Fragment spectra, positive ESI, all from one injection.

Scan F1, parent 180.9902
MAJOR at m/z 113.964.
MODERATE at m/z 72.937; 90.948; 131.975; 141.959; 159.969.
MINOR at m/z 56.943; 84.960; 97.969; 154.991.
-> Likely inorganic or metal-containing ion. Estimated probability 0.80. tR 70 s.

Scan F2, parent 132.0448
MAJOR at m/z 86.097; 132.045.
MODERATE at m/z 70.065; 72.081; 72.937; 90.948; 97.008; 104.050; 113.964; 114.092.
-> Neutral losses: CO to 104.050, H2O + NH3 to 97.008. Small ions: 104.050 C7H6N+, 70.065 C4H8N+. tR 78 s.

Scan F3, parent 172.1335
MAJOR at m/z 86.060 [C4H8NO+ loss of C5H10O]; 100.112 [C6H14N+ loss of C3H4O2]; 154.123 [C9H16NO+ loss of H2O].
MODERATE at m/z 84.960; 89.940; 128.144 [C8H18N+ loss of CO2]; 130.967; 142.147; 148.977; 155.126.
-> [M+H]+ of C9H17NO2, probably gabapentin, NCC1(CC(=O)O)CCCCC1. This scan alone may not settle the call. Estimated probability 0.78. tR 86 s.
Possible structures for C9H17NO2 [M+H]+ (probability): 0.78 gabapentin, NCC1(CC(=O)O)CCCCC1; 0.22 other

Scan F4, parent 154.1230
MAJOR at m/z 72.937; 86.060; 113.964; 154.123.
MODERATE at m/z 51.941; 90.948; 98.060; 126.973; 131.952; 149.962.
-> Ion formula probably C9H16NO+. This scan alone may not settle the call. Much of the strong signal is not assigned to this ion. tR 86 s.

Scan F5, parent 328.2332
MAJOR at m/z 89.060 [C4H9O2+]; 133.086 [C6H13O3+]; 283.175 [C12H27O7+ loss of C2H7N].
MODERATE at m/z 90.063; 177.112 [C8H17O4+]; 195.123 [C8H19O5+]; 239.150 [C10H23O6+ loss of C4H11NO]; 284.179; 328.233 [precursor].
MINOR at m/z 134.090.
-> Tentatively CCOCCOCCOCCOCCOCCOCCO (C14H30O7, [M+NH4]+). Estimated probability 0.63. tR 115 s.
Possible structures for C14H30O7 [M+NH4]+ (probability): 0.63 CCOCCOCCOCCOCCOCCOCCO; 0.37 other

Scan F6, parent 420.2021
MAJOR at m/z 201.128 [C14H17O+]; 244.170 [C16H22NO+]; 420.202 [precursor].
MODERATE at m/z 199.112 [C14H15O+]; 202.131; 245.173.
MINOR at m/z 133.065 [C9H9O+]; 141.019; 145.065; 394.823.
-> [M+H]+ of C22H29NO7; a weak lead is O=C(O)C1OC(Oc2ccc3c(c2)C24CCCCC2C(C3)NCC4)C(O)C(O)C1O or something close to it. Class: Morphinans. Estimated probability 0.65. tR 116 s.
Possible structures for C22H29NO7 [M+H]+ (probability): 0.65 O=C(O)C1OC(Oc2ccc3c(c2)C24CCCCC2C(C3)NCC4)C(O)C(O)C1O; 0.04 O=C(O)C1OC(Oc2ccc3c(c2)C24CCNC(CC2)CC4CC3)C(O)C(O)C1O; 0.31 other

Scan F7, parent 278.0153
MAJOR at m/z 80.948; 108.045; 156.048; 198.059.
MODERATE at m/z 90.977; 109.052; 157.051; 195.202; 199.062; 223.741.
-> Tentative formulas, best first: C9H12NO5S2+ (47% of fragment height). Neutral losses: SO3 to 198.059. tR 118 s.

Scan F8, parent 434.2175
MAJOR at m/z 258.185 [C17H24NO+]; 434.218 [precursor].
MODERATE at m/z 201.128 [C14H17O+]; 259.189.
MINOR at m/z 133.065; 199.112.
-> [M+H]+ of C23H31NO7; a weak lead is dextrorphan O-glucuronide, CN1CCC23CCCCC2C1Cc1ccc(OC2OC(C(=O)O)C(O)C(O)C2O)cc13 or something close to it. Estimated probability 0.68. tR 120 s.
Possible structures for C23H31NO7 [M+H]+ (probability): 0.68 dextrorphan O-glucuronide, CN1CCC23CCCCC2C1Cc1ccc(OC2OC(C(=O)O)C(O)C(O)C2O)cc13; 0.03 C[N+]1(C2OC(C(=O)[O-])C(O)C(O)C2O)CCC23CCCCC2C1Cc1ccc(O)cc13 (in silico); 0.29 other

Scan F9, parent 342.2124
MAJOR at m/z 89.060 [C4H9O2+]; 103.039 [C4H7O3+]; 133.086 [C6H13O3+]; 297.155 [C12H25O8+ loss of C2H7N].
MODERATE at m/z 87.044 [C4H7O2+]; 131.071 [C6H11O3+]; 175.097 [C8H15O4+]; 177.113 [C8H17O4+]; 251.149 [C11H23O6+ loss of C3H9NO2]; 298.158.
-> [M+NH4]+ of C14H28O8; a weak lead is CCOC(=O)COCCOCCOCCOCCOCCO or something close to it. Estimated probability 0.51. tR 121 s.
Possible structures for C14H28O8 [M+NH4]+ (probability): 0.42 CCOC(=O)COCCOCCOCCOCCOCCO; 0.58 other

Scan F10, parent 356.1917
MAJOR at m/z 103.039 [C4H7O3+]; 265.128 [C11H21O7+ loss of C3H9NO2]; 356.192 [precursor].
MODERATE at m/z 87.044 [C4H7O2+]; 103.075 [C5H11O2+]; 147.065 [C6H11O4+]; 163.097 [C7H15O4+]; 191.092 [C8H15O5+]; 235.118 [C10H19O6+]; 311.134 [C12H23O9+ loss of C2H7N].
-> Tentatively CCOC(=O)COCCOCCOCCOCCOCC(=O)O (C14H26O9, [M+NH4]+). Estimated probability 0.70. tR 125 s.
Possible structures for C14H26O9 [M+NH4]+ (probability): 0.70 CCOC(=O)COCCOCCOCCOCCOCC(=O)O; 0.30 other

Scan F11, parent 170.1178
MAJOR at m/z 98.060 [C5H8NO+ loss of C4H8O]; 99.081 [C6H11O+ loss of C3H5NO]; 100.112 [C6H14N+ loss of C3H2O2]; 170.118 [precursor].
MODERATE at m/z 72.045 [C3H6NO+ loss of C6H10O]; 88.953; 114.055 [C5H8NO2+ loss of C4H8]; 130.967; 142.147; 148.977.
-> Ion C9H16NO2+, likely [M+H]+ of C9H15NO2; structure open. Estimated probability 0.89. tR 127 s.
Possible structures for C9H15NO2 [M+H]+ (probability): 0.23 Diacetone acrylamide, C=CC(=O)NC(C)(C)CC(C)=O; 0.05 N-prop-2-enoylhexanamide, C=CC(=O)NC(=O)CCCCC; 0.72 other

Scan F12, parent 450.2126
MAJOR at m/z 274.180 [C17H24NO2+]; 275.184; 450.213 [precursor].
MINOR at m/z 50.023; 59.891; 85.092; 90.977; 126.057; 217.123 [C14H17O2+].
-> Ion C23H32NO8+, likely [M+H]+ of C23H31NO8; structure open. Estimated probability 0.80. tR 132 s.
Possible structures for C23H31NO8 [M+H]+ (probability): 0.11 C[N+]1([O-])CCC23CCCCC2C1Cc1ccc(OC2OC(C(=O)O)C(O)C(O)C2O)cc13 (in silico); 0.11 CN1CCC23CCCCC2C1C(O)c1ccc(OC2OC(C(=O)O)C(O)C(O)C2O)cc13; 0.78 other

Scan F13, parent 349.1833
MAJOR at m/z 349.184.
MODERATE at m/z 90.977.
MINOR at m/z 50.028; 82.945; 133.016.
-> The ion is C14H30NaO8+. Another ion of the same compound would help confirm this. tR 135 s.

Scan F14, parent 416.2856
MAJOR at m/z 89.060 [C4H9O2+]; 133.086 [C6H13O3+]; 371.228 [C16H35O9+ loss of C2H7N].
MODERATE at m/z 134.090; 177.112 [C8H17O4+]; 372.231; 416.285 [precursor].
MINOR at m/z 87.044; 90.063; 327.202.
-> Ion C18H42NO9+, likely [M+NH4]+ of C18H38O9; structure open. Class: Organooxygen compounds. Estimated probability 0.84. tR 143 s.
Possible structures for C18H38O9 [M+NH4]+ (probability): 0.41 3,6,9,12,15,18,21,24-octaoxahexacosan-1-ol, CCOCCOCCOCCOCCOCCOCCOCCOCCO; 0.59 other

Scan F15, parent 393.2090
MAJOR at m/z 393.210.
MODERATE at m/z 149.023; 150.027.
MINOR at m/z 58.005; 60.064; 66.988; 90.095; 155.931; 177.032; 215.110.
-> Ion formula probably C16H34NaO9+. Another ion of the same compound would help confirm this. tR 144 s.

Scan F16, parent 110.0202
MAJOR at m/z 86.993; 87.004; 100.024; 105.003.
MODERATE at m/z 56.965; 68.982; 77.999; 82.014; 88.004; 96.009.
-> Likely magnesium adduct ion: MgC2H4N3O+. Estimated probability 0.65. tR 146 s.

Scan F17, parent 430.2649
MAJOR at m/z 87.044 [C4H7O2+]; 89.060 [C4H9O2+]; 103.039 [C4H7O3+]; 133.086 [C6H13O3+].
MODERATE at m/z 131.071 [C6H11O3+]; 147.065 [C6H11O4+]; 177.112 [C8H17O4+]; 232.986; 235.118 [C10H19O6+]; 385.207 [C16H33O10+ loss of C2H7N].
-> Tentatively CCOC(=O)COCCOCCOCCOCCOCCOCCOCCO (C18H36O10, [M+NH4]+). Class: Carboxylic acids and derivatives. Estimated probability 0.67. tR 147 s.
Possible structures for C18H36O10 [M+NH4]+ (probability): 0.67 CCOC(=O)COCCOCCOCCOCCOCCOCCOCCO; 0.05 COC(=O)CCOCCOCCOCCOCCOCCOCCOCCO; 0.28 other

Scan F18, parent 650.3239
MAJOR at m/z 89.060 [C4H9O2+]; 133.086 [C6H13O3+].
MODERATE at m/z 87.044 [C4H7O2+]; 103.039 [C4H7O3+]; 177.112 [C8H17O4+]; 459.283 [C23H41NO8+•].
MINOR at m/z 131.070; 141.018; 232.986; 283.175.
-> Ion formula probably C26H52NO17+. Estimated probability 0.51. tR 150 s.

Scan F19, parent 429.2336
MAJOR at m/z 89.060 [C4H9O2+]; 90.977; 103.039 [C4H7O3+]; 133.086 [C6H13O3+].
MODERATE at m/z 59.050 [C3H7O+]; 87.044 [C4H7O2+]; 131.071 [C6H11O3+]; 158.964; 226.952; 232.986.
-> Ion formula probably C18H37O11+. Estimated probability 0.80. tR 153 s.

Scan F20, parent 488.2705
MAJOR at m/z 89.060 [C4H9O2+]; 103.039 [C4H7O3+].
MODERATE at m/z 87.044 [C4H7O2+]; 103.076 [C5H11O2+]; 131.071 [C6H11O3+]; 133.086 [C6H13O3+]; 147.065 [C6H11O4+]; 191.092 [C8H15O5+]; 235.118 [C10H19O6+].
MINOR at m/z 59.050 [C3H7O+].
-> Ion C20H42NO12+, likely [M+NH4]+ of C20H38O12; structure open. Class: Carboxylic acids and derivatives. Estimated probability 0.90. tR 156 s.
Possible structures for C20H38O12 [M+NH4]+ (probability): 0.15 CCOC(=O)COCCOCCOCCOCCOCCOCCOCCOCC(=O)O (in silico); 0.13 COC(=O)CCOCCOCCOCCOCCOCCOCCOCCOCC(=O)O; 0.04 COC(=O)COCCOCCOCCOCCOCCOCCOCCOCC(=O)OC; 0.03 CC(=O)OCCOCCOCCOCCOCCOCCOCCOCCOCC(=O)O; 0.65 other

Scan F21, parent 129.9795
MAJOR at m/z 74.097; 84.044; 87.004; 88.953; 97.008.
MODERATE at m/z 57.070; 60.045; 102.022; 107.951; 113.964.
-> Likely nickel adduct ion: NiC3H6NO+. This scan alone may not settle the call. Estimated probability 0.90. tR 158 s.

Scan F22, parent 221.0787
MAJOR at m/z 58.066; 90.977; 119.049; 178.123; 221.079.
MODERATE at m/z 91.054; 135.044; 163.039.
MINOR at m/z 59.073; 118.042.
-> Ion formula probably C10H14NaO4+. tR 161 s.

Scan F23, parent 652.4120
MAJOR at m/z 89.060 [C4H9O2+]; 133.086 [C6H13O3+].
MODERATE at m/z 87.044 [C4H7O2+]; 90.063; 177.112 [C8H17O4+].
MINOR at m/z 139.161; 181.201; 215.880; 305.986; 465.465.
-> [M+NH4]+ of C28H58O15, probably HO-PEG14-OH, OCCOCCOCCOCCOCCOCCOCCOCCOCCOCCOCCOCCOCCOCCO. Estimated probability 0.83. tR 171 s.
Possible structures for C28H58O15 [M+NH4]+ (probability): 0.83 HO-PEG14-OH, OCCOCCOCCOCCOCCOCCOCCOCCOCCOCCOCCOCCOCCOCCO; 0.17 other

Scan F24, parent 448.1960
MAJOR at m/z 272.165 [C17H22NO2+].
MODERATE at m/z 141.019 [C6H5O4+]; 198.155; 201.128 [C14H17O+]; 214.260; 220.937; 273.169; 300.868; 322.193; 336.701.
-> Ion C23H30NO8+, likely [M+H]+ of C23H29NO8; structure open. Estimated probability 0.82. tR 185 s.

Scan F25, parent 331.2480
MAJOR at m/z 80.948; 85.101 [C6H13+]; 95.086 [C7H11+]; 113.096 [C7H13O+]; 121.101 [C9H13+]; 128.954; 139.112 [C9H15O+]; 185.118 [C10H17O3+]; 277.216 [C18H29O2+ loss of 3 H2O]; 295.227 [C18H31O3+ loss of 2 H2O].
-> Ion formula probably C18H35O5+. Estimated probability 0.57. tR 248 s.

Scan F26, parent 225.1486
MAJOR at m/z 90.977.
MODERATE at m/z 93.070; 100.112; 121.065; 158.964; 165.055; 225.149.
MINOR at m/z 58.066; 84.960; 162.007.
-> Ion formula probably C13H21O3+. This spectrum alone may not be enough to confirm it. Much of the strong signal is not assigned to this ion. tR 256 s.

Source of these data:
Source: Homo sapiens
Instrument: Q Exactive
Material: serum
Project: U19 T1000 Serum Untargeted Metabolomics
